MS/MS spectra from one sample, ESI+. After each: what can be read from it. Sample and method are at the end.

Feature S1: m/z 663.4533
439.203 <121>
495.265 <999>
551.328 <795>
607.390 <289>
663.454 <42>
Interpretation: [M+H]+ of C42H63O4P, probably Tris(2,4-di-tert-butylphenyl)phosphate, CC(C)(C)c1ccc(OP(=O)(Oc2ccc(C(C)(C)C)cc2C(C)(C)C)Oc2ccc(C(C)(C)C)cc2C(C)(C)C)c(C(C)(C)C)c1. Class: Organic phosphoric acids and derivatives. Eluted at 2.2 min.
Ranked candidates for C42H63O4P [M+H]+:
  Tris(2,4-di-tert-butylphenyl)phosphate, CC(C)(C)c1ccc(OP(=O)(Oc2ccc(C(C)(C)C)cc2C(C)(C)C)Oc2ccc(C(C)(C)C)cc2C(C)(C)C)c(C(C)(C)C)c1 0.80
  tris(3,5-ditert-butylphenyl) phosphate, CC(C)(C)c1cc(OP(=O)(Oc2cc(C(C)(C)C)cc(C(C)(C)C)c2)Oc2cc(C(C)(C)C)cc(C(C)(C)C)c2)cc(C(C)(C)C)c1 0.04
  other 0.16
Annotated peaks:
  439.203 C26H32O4P+
  495.265 C30H40O4P+ loss of C12H24
  551.328 C34H48O4P+ loss of C8H16
  607.390 C38H56O4P+ loss of C4H8
  663.454 C42H64O4P+ (precursor)

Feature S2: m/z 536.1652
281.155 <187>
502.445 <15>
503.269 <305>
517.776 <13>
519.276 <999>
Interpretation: Reads as siloxane background ion. This scan alone may not settle the call. Eluted at 2.2 min.

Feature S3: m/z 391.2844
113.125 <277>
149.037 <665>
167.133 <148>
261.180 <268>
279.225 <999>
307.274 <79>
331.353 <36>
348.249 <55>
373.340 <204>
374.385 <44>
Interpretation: Tentative composition C24H39O4+. This scan alone may not settle the call. Some main peaks are unassigned, so the spectrum may be mixed. Eluted at 2.2 min.

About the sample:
Organism or sample type: Homo sapiens
Instrument: LTQ Orbitrap Velos
Preparation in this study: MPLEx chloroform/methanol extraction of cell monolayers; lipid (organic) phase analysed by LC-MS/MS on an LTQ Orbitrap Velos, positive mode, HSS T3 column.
Treatment: icMERS-CoV infection
Material: primary human airway epithelial cells
Time: 48 h
Method: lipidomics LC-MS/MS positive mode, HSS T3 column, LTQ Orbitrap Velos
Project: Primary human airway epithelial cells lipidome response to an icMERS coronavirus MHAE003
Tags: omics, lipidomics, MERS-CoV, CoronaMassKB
